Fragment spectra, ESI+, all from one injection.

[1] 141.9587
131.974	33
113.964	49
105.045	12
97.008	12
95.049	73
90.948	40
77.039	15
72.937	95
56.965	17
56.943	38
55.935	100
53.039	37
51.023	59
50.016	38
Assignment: Reads as iron adduct ion (FeC3H4NO2+). RT = 1.5 min

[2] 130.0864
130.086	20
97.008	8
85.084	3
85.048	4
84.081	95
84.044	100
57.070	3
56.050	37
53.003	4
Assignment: Tentatively Pipecolic acid, O=C(O)C1CCCCN1 (C6H11NO2, [M+H]+). RT = 1.5 min.
Ranked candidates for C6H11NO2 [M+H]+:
Pipecolic acid, O=C(O)C1CCCCN1: 68%
something else: 32%
Peak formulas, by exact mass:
56.050 C3H6N+ loss of C3H6O2
84.044 C4H6NO+ loss of C2H6O
84.081 C5H10N+ loss of CH2O2
130.086 C6H12NO2+ precursor

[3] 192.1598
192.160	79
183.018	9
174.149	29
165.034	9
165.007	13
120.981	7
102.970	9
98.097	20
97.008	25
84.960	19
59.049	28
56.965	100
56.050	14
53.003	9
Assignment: Composition C9H22NO3+; not identified further. RT = 1.5 min

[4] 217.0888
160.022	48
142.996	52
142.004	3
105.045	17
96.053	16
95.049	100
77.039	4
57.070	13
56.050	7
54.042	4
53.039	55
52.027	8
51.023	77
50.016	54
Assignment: Low-mass fragments fit 95.049 C6H7O+, 57.070 C4H9+, 53.039 C4H5+, 51.023 C4H3+. Tentative formulas, best first: C10H17O3S+ (score 0.16, explains 51%). RT = 1.5 min

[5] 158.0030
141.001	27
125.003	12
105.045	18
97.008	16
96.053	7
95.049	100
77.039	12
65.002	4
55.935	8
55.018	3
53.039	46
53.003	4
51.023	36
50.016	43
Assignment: Not annotated. RT = 1.5 min

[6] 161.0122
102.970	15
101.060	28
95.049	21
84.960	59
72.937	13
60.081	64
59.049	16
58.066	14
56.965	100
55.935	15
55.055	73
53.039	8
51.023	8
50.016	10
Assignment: Low-mass fragments fit 53.039 C4H5+, 51.023 C4H3+. RT = 1.5 min

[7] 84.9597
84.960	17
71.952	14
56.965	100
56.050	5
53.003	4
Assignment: Reads as inorganic or metal-containing ion. RT = 1.5 min

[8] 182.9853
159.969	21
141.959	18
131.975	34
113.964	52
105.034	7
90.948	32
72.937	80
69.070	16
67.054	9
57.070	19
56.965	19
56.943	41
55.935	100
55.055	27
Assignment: Reads as inorganic or metal-containing ion. RT = 1.5 min

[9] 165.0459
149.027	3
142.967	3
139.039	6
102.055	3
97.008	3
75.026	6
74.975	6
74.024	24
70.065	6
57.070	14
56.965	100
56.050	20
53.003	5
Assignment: Low-mass fragments fit 74.024 C2H4NO2+. RT = 1.5 min

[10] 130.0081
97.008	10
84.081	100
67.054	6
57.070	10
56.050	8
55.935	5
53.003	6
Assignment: Not annotated. RT = 1.5 min

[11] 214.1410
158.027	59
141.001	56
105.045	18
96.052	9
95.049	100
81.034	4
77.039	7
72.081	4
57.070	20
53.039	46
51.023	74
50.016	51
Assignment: [M+Na]+ of C9H21NO3, probably Triisopropanolamine, CC(O)CN(CC(C)O)CC(C)O. This ion alone may not settle the call. RT = 1.6 min.
Peak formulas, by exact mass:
50.016 C4H2+•
51.023 C4H3+ loss of C5H18NNaO3
53.039 C4H5+ loss of C5H16NNaO3
57.070 C4H9+ loss of C5H12NNaO3
72.081 C4H10N+ loss of C5H11NaO3
77.039 C6H5+ loss of C3H16NNaO3
95.049 C6H7O+ loss of C3H14NNaO2

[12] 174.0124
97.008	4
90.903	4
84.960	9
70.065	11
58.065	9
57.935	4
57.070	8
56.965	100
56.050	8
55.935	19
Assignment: Reads as inorganic or metal-containing ion. RT = 1.6 min

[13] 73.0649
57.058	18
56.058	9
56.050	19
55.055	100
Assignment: Likely formula C4H8O ([M+H]+, ion C4H9O+). RT = 1.6 min.
Ranked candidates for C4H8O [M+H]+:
2-methylpropanal, CC(C)C=O: 34%
Butanone, CCC(C)=O: 11%
something else: 55%
Peak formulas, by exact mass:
55.055 C4H7+ loss of H2O

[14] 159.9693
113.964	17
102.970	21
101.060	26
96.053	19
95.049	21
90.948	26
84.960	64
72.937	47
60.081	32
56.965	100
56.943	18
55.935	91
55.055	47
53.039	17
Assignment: Reads as iron adduct ion (FeC3H6NO3+). A better scan would help confirm this. RT = 1.6 min

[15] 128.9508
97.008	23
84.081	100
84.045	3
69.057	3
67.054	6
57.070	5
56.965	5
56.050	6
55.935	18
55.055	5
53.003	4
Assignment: Reads as iron adduct ion (FeC2H3NO2+). A better scan would help confirm this. RT = 1.6 min

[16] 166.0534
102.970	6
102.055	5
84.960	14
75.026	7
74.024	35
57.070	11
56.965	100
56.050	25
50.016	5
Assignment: Composition C5H12NO3S+; not identified further. Much of the strong signal is not assigned to this ion. RT = 1.6 min

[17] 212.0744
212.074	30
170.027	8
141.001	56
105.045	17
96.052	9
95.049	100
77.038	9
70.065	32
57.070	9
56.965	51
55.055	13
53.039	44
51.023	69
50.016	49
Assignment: Tentative composition C10H14NO2S+. RT = 1.6 min.
Ranked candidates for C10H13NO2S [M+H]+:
1-(benzenesulfonyl)pyrrolidine, O=S(=O)(c1ccccc1)N1CCCC1: 44%
something else: 56%
Peak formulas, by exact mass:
50.016 C4H2+•
51.023 C4H3+ loss of C6H11NO2S
53.039 C4H5+ loss of C6H9NO2S
55.055 C4H7+ loss of C6H7NO2S
57.070 C4H9+ loss of C6H5NO2S
70.065 C4H8N+ loss of C6H6O2S
77.038 C6H5+ loss of C4H9NO2S
95.049 C6H7O+ loss of C4H7NOS
141.001 C6H5O2S+ loss of C4H9N
170.027 C7H8NO2S+ loss of C3H6
212.074 C10H14NO2S+ precursor

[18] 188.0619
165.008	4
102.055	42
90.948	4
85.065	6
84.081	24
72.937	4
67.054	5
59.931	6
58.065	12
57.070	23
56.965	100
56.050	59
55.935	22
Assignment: No confident match or formula. RT = 1.6 min

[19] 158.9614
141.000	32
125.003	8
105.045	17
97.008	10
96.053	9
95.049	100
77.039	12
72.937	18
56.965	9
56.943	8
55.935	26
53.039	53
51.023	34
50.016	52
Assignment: Reads as iron adduct ion (FeC3H5NO3+). A better scan would help confirm this. RT = 1.6 min

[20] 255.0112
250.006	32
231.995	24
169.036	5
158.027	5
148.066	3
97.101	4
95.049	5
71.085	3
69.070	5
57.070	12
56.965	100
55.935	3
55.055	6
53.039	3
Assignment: No confident match or formula. RT = 1.6 min

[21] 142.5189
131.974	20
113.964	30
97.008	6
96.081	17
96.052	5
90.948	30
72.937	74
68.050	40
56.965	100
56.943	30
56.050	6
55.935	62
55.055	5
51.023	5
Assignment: No confident match or formula. RT = 1.6 min

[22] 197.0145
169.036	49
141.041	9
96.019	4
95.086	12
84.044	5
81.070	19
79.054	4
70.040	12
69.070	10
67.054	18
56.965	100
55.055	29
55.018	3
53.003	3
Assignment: Low-mass fragments fit 70.040 C2H4N3+. RT = 1.6 min

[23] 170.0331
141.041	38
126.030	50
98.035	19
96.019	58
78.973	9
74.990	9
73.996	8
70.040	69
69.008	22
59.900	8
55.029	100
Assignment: Low-mass fragments fit 96.019 C3H2N3O+, 69.008 C2HN2O+, 55.029 C2H3N2+. RT = 1.6 min

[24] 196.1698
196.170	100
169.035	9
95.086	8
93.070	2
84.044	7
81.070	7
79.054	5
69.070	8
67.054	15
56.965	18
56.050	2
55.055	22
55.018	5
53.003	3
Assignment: Likely formula C12H21NO ([M+H]+, ion C12H22NO+). RT = 1.6 min.
Peak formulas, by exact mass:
53.003 C3HO+ loss of C9H21N
55.018 C3H3O+ loss of C9H19N
55.055 C4H7+ loss of C8H15NO
56.050 C3H6N+ loss of C9H16O
67.054 C5H7+ loss of C7H15NO
69.070 C5H9+ loss of C7H13NO
79.054 C6H7+ loss of C6H15NO
81.070 C6H9+ loss of C6H13NO
84.044 C4H6NO+ loss of C8H16
93.070 C7H9+ loss of C5H13NO
95.086 C7H11+ loss of C5H11NO
196.170 C12H22NO+ precursor

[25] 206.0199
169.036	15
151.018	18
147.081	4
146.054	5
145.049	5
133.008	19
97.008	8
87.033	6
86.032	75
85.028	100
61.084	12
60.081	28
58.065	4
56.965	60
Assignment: Low-mass fragments fit 85.028 C4H5O2+. RT = 1.7 min

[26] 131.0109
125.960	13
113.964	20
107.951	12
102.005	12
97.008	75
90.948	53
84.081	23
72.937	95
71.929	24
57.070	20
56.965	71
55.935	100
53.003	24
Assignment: Reads as inorganic or metal-containing ion. RT = 1.7 min

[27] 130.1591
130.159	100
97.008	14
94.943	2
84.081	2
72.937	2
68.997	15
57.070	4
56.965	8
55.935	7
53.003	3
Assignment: Tentative composition C8H20N+. A better scan would help confirm this. RT = 1.7 min

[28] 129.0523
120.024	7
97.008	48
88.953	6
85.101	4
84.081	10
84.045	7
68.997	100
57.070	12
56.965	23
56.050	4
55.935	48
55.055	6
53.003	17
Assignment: Low-mass fragments fit 84.045 C4H6NO+, 57.070 C4H9+. RT = 1.7 min

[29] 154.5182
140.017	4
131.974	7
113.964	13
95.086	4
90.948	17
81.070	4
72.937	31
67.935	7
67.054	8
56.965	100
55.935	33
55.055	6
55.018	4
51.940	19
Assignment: Reads as inorganic or metal-containing ion. RT = 1.7 min

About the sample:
Species: Homo sapiens
Mass spectrometer: Q Exactive
Material: plasma
Clinical group: first episode psychosis
Title: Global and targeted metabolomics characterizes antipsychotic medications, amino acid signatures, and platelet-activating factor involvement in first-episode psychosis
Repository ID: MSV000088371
